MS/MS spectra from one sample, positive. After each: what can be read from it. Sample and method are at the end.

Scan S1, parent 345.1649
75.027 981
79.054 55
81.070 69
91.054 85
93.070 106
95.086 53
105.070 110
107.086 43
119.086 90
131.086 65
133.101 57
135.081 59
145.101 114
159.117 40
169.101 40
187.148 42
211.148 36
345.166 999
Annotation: Fragments with one fitting formula: 145.101 C11H13+, 135.081 C9H11O+, 133.101 C10H13+, 131.086 C10H11+, 119.086 C9H11+, 105.070 C8H9+, 95.086 C7H11+, 93.070 C7H9+, 91.054 C7H7+, 81.070 C6H9+, 79.054 C6H7+. Formula candidates: C17H30O3PS+, score 0.20. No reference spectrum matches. Retention time: 415 s.

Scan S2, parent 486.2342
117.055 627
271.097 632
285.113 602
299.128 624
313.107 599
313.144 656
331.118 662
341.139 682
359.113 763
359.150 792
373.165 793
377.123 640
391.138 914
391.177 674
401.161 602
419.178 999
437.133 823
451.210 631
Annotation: Composition C23H36NO10+; not identified further. Much of the strong signal is not assigned to this ion. Retention time: 408 s.

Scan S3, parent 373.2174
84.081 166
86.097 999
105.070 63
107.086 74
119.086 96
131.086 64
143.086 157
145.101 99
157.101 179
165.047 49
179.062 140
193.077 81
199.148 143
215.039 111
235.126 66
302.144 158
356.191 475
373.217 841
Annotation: Precursor loses NH3 to 356.191. Fragments with one fitting formula: 157.101 C12H13+, 145.101 C11H13+, 143.086 C11H11+, 131.086 C10H11+, 119.086 C9H11+, 107.086 C8H11+, 105.070 C8H9+, 86.097 C5H12N+, 84.081 C5H10N+. No formula scored well. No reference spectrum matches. Retention time: 421 s.

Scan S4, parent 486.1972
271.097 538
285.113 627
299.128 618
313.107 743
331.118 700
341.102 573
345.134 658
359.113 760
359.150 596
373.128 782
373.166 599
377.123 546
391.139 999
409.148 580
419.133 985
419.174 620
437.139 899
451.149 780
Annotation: Tentative composition C22H32NO11+. Confidence 0.76. Retention time: 368 s.
Assigned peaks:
- 419.133 = C21H23O9+
- 391.139 = C20H23O8+
- 377.123 = C19H21O8+
- 373.166 = C21H25O6+
- 373.128 = C20H21O7+
- 359.150 = C20H23O6+
- 359.113 = C19H19O7+
- 345.134 = C19H21O6+
- 341.102 = C19H17O6+

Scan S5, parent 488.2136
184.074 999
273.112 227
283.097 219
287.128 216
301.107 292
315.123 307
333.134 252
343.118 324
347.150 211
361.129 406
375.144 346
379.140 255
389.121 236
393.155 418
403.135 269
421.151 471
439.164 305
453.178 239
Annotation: No formula scored well. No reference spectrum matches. Retention time: 374 s.

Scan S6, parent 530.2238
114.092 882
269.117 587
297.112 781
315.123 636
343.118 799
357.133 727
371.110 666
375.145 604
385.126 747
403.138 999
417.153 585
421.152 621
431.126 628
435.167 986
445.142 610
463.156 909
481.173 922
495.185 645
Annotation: Tentative composition C24H36NO12+. Confidence 0.67. Retention time: 402 s.
Assigned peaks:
- 435.167 = C22H27O9+
- 403.138 = C21H23O8+
- 269.117 = C17H17O3+

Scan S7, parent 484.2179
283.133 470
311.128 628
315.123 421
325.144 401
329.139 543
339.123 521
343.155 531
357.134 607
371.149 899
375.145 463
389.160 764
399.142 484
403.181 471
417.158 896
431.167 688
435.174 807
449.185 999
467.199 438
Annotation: C23H34NO10+; most likely C23H30O10 as [M+NH4]+. No structure assigned. Retention time: 372 s.

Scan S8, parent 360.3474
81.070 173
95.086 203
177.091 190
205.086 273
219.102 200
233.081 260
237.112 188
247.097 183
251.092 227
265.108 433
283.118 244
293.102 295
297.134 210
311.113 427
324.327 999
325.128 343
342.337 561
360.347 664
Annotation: Composition C21H46NO3+; not identified further. A better scan would help confirm this. Much of the strong signal is not assigned to this ion. Retention time: 364 s.

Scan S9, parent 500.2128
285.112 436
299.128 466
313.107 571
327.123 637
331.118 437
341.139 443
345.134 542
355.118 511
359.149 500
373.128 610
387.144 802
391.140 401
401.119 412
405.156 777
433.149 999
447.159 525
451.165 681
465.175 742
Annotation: C23H34NO11+; most likely C23H30O11 as [M+NH4]+. No structure assigned. Retention time: 363 s.

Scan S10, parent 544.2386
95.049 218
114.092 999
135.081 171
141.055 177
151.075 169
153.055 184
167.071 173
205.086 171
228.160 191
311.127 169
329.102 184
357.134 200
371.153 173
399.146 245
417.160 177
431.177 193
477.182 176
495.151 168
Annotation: Fragments with one fitting formula: 167.071 C9H11O3+, 153.055 C8H9O3+, 141.055 C7H9O3+, 135.081 C9H11O+, 114.092 C6H12NO+, 95.049 C6H7O+. No formula scored well. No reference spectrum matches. Retention time: 391 s.

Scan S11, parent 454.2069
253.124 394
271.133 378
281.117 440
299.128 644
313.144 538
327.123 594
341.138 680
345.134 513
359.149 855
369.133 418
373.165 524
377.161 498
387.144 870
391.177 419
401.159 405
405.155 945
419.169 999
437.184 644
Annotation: C22H32NO9+; most likely C22H28O9 as [M+NH4]+. No structure assigned. Confidence 0.99. Retention time: 393 s.
Assigned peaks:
- 405.155 = C21H25O8+
- 391.177 = C21H27O7+
- 387.144 = C21H23O7+
- 377.161 = C20H25O7+
- 373.165 = C21H25O6+
- 369.133 = C21H21O6+
- 359.149 = C20H23O6+
- 345.134 = C19H21O6+
- 341.138 = C20H21O5+
- 327.123 = C19H19O5+
- 313.144 = C19H21O4+
- 271.133 = C17H19O3+

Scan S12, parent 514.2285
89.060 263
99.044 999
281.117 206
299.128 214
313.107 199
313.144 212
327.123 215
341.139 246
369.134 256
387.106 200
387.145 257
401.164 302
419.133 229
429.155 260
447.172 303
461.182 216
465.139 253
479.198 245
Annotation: C24H36NO11+; most likely C24H32O11 as [M+NH4]+. No structure assigned. Retention time: 373 s.

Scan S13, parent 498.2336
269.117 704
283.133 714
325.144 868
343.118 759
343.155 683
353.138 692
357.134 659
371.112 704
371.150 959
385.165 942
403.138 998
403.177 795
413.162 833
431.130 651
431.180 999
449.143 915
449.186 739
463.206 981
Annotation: Tentative composition C24H36NO10+. Retention time: 396 s.

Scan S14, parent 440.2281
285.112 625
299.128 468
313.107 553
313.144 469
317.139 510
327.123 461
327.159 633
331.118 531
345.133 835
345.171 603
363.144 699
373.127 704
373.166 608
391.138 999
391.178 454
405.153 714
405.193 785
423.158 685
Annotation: C22H34NO8+; most likely C22H30O8 as [M+NH4]+. No structure assigned. Retention time: 413 s.

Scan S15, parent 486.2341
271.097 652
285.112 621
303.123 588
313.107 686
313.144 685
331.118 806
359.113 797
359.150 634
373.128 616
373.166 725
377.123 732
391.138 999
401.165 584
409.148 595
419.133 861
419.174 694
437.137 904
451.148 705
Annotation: Composition C23H36NO10+; not identified further. Much of the strong signal is not assigned to this ion. Retention time: 377 s.

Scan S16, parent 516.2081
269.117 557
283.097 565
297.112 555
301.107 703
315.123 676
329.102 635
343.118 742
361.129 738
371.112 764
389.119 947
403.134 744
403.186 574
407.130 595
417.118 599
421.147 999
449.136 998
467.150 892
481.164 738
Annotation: Tentative composition C23H34NO12+. Retention time: 372 s.

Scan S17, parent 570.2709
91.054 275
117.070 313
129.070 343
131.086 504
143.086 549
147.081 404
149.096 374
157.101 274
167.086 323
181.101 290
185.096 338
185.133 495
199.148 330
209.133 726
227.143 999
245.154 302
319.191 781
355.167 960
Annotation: Fragments with one fitting formula: 157.101 C12H13+, 149.096 C10H13O+, 143.086 C11H11+, 131.086 C10H11+, 129.070 C10H9+, 117.070 C9H9+, 91.054 C7H7+. Formula candidates: C26H45NNaO9S+, score 0.12. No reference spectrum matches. Retention time: 395 s.

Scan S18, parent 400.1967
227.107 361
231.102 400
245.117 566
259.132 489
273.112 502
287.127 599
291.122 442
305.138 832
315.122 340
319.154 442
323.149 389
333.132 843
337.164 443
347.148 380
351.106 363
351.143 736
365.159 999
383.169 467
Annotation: C19H30NO8+; most likely C19H26O8 as [M+NH4]+. No structure assigned. Retention time: 383 s.

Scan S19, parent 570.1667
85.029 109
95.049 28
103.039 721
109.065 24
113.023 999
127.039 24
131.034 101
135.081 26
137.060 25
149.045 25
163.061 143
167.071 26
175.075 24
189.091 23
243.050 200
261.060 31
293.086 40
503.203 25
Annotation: C21H32NO17+; most likely C21H28O17 as [M+NH4]+. No structure assigned. Likely class: Carboxylic acids and derivatives. Confidence 0.89. Retention time: 415 s.
Assigned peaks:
- 243.050 = C10H11O7+
- 163.061 = C6H11O5+
- 131.034 = C5H7O4+
- 113.023 = C5H5O3+
- 103.039 = C4H7O3+
- 85.029 = C4H5O2+

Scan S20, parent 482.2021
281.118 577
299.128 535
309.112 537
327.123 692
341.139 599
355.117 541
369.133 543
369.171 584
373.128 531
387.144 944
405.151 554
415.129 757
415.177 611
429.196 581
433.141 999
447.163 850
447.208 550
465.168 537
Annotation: C23H32NO10+; most likely C23H28O10 as [M+NH4]+. No structure assigned. Confidence 0.96. Retention time: 408 s.
Assigned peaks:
- 387.144 = C21H23O7+
- 373.128 = C20H21O7+
- 369.171 = C22H25O5+
- 369.133 = C21H21O6+
- 355.117 = C20H19O6+
- 341.139 = C20H21O5+
- 299.128 = C18H19O4+

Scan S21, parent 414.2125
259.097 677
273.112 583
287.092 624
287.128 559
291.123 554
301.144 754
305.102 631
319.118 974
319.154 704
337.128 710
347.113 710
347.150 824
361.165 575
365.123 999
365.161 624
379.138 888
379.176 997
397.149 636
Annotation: C20H32NO8+; most likely C20H28O8 as [M+NH4]+. No structure assigned. Confidence 0.98. Retention time: 373 s.
Assigned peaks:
- 379.176 = C20H27O7+
- 365.161 = C19H25O7+
- 361.165 = C20H25O6+
- 347.150 = C19H23O6+
- 337.128 = C17H21O7+
- 319.154 = C18H23O5+
- 319.118 = C17H19O6+
- 301.144 = C18H21O4+
- 287.128 = C17H19O4+

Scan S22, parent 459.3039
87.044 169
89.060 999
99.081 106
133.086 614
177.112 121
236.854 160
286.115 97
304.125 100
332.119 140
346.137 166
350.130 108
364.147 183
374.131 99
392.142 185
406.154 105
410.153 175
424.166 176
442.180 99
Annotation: Fragments with one fitting formula: 133.086 C6H13O3+, 99.081 C6H11O+, 89.060 C4H9O2+, 87.044 C4H7O2+. No formula scored well. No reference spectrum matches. Retention time: 359 s.

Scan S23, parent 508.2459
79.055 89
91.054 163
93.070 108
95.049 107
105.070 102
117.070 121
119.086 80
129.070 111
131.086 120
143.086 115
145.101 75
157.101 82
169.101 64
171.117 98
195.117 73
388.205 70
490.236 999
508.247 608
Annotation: Precursor loses H2O to 490.236. Formula candidates: C26H39NO7P+, score 0.76; C31H35NNaO4+, score 0.11. The first would be C26H38NO7P as [M+H]+. Under C26H39NO7P+: fragment formulas: 490.236 C26H37NO6P+, 388.205 C22H31NO3P+, 195.117 C15H15+, 171.117 C13H15+, 169.101 C13H13+, 157.101 C12H13+, 145.101 C11H13+, 143.086 C11H11+, 131.086 C10H11+, 129.070 C10H9+, 119.086 C9H11+, 117.070 C9H9+, 105.070 C8H9+, 95.049 C6H7O+, 93.070 C7H9+, 91.054 C7H7+, 79.055 C6H7+. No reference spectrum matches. Retention time: 407 s.

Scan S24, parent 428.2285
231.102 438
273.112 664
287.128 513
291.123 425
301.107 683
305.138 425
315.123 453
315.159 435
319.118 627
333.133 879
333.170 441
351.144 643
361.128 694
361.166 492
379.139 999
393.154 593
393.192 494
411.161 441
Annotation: C21H34NO8+; most likely C21H30O8 as [M+NH4]+. No structure assigned. Much of the strong signal is not assigned to this ion. Retention time: 414 s.

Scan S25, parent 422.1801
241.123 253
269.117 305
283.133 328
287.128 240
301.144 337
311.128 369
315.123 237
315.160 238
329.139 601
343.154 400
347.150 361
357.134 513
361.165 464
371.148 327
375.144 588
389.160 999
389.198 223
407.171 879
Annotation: Likely metal adduct ion. Confidence 0.62. Retention time: 380 s.

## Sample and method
Source given for the study: Ocean Environmental Samples
MS platform: Q Exactive
Run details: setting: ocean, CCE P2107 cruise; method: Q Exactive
Data set: 220420 CCEP2107JA EnvMetabOrbi
